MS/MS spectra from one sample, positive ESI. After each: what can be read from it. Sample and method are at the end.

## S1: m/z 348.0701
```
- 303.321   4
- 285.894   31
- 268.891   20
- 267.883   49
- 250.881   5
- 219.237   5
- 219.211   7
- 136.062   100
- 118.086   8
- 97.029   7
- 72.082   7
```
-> Tentatively adenosine 5'-monophosphate, Nc1ncnc2c1ncn2C1OC(COP(=O)(O)O)C(O)C1O (C10H14N5O7P, [M+H]+). Much of the strong signal is not assigned to this ion. tR 1.0 min.

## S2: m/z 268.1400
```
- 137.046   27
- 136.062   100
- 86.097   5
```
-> Ranked ion formulas (unconfirmed): C11H18N5O3+ (91% of fragment height). Top candidate: [M+H]+ of C11H17N5O3. Assuming C11H18N5O3+: main product ions: 137.046 C5H5N4O+, 136.062 C5H6N5+, 86.097 C5H12N+. tR 1.2 min.

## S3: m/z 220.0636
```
- 220.063   26 = C8H14NO4S+ (precursor)
- 202.053   18 = C8H12NO3S+ (H2O lost)
- 196.932   15
- 174.058   65 = C7H12NO2S+ (CH2O2 lost)
- 156.064   18
- 156.048   100 = C7H10NOS+ (CH2O2 + H2O lost)
- 138.055   28 = C7H8NO2+ (CH6O2S lost)
- 134.027   12 = C4H8NO2S+ (C4H6O2 lost)
- 128.053   76 = C6H10NS+ (C2H4O4 lost)
- 120.065   30 = C4H10NO3+ (C4H4OS lost)
- 110.060   43 = C6H8NO+
- 102.055   55 = C4H8NO2+
- 101.024   47 = C4H5O3+
- 90.038   29 = C3H8NS+
- 85.029   36 = C4H5O2+
- 74.061   60 = C3H8NO+
- 73.011   23 = C3H5S+
- 56.050   89 = C3H6N+
```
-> Likely formula C8H13NO4S ([M+H]+, ion C8H14NO4S+). Likely class: Carboxylic acids and derivatives. Estimated probability 0.82. tR 1.2 min.
Possible structures for C8H13NO4S [M+H]+ (probability): O=C(O)C=CCNC(CCS)C(=O)O (in silico), p=14%; 2-amino-4-(2-oxooxolan-3-yl)sulfanylbutanoic acid, NC(CCSC1CCOC1=O)C(=O)O, p=5%; CC(O)C(NC1CCSC1=O)C(=O)O (in silico), p=5%; 2-(4-oxobutanoylamino)-4-sulfanylbutanoic acid, O=CCCC(=O)NC(CCS)C(=O)O, p=4%; not listed, p=72%

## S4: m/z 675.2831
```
- 560.951   6
- 402.272   5 = C18H36N5O5+
- 332.146   50 = C13H22N3O7+
- 303.317   8
- 245.077   13 = C9H13N2O6+
- 235.092   21
- 227.066   16 = C9H11N2O5+
- 217.081   10 = C8H13N2O5+
- 216.885   35
- 199.073   7 = C9H7N6+
- 185.092   29 = C8H13N2O3+
- 157.097   13 = C7H13N2O2+
- 141.035   5
- 116.070   6 = C5H10NO2+
- 72.081   19 = C4H10N+
- 70.066   100 = C4H8N+
```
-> Likely formula C27H42N6O14 ([M+H]+, ion C27H43N6O14+). Estimated probability 0.90. tR 1.8 min.
Possible structures for C27H42N6O14 [M+H]+ (probability): CC(C)C(NC(=O)C(CC(=O)O)NC(=O)C(N)CCC(=O)O)C(=O)N1CCCC1C(=O)NC(CO)C(=O)NC(CCC(=O)O)C(=O)O (in silico), p=10%; not listed, p=90%

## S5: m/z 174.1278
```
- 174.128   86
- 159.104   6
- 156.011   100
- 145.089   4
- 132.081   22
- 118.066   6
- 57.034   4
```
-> Likely formula C12H15N ([M+H]+, ion C12H16N+). tR 2.2 min.

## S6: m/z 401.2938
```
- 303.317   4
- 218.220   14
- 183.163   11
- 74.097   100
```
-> Low-mass fragments fit 74.097 C4H12N+. Ranked ion formulas (unconfirmed): C28H37N2+ (36% of fragment height). tR 7.1 min.

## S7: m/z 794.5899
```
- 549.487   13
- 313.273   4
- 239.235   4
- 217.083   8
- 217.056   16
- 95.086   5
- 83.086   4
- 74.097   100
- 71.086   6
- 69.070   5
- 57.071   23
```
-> Low-mass fragments fit 74.097 C4H12N+, 71.086 C5H11+. tR 12.0 min.

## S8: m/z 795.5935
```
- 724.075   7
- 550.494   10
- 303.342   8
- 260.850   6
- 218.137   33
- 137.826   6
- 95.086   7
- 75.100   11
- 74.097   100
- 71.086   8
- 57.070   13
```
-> Low-mass fragments fit 95.086 C7H11+, 74.097 C4H12N+, 57.070 C4H9+. tR 13.7 min.

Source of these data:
Sample origin: Escherichia coli
Mass spectrometer: Q Exactive HF
Preparation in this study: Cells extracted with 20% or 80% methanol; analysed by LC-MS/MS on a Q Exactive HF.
Extract: 20% methanol
Strain: BW25113
Genotype: cutA knockout
Project: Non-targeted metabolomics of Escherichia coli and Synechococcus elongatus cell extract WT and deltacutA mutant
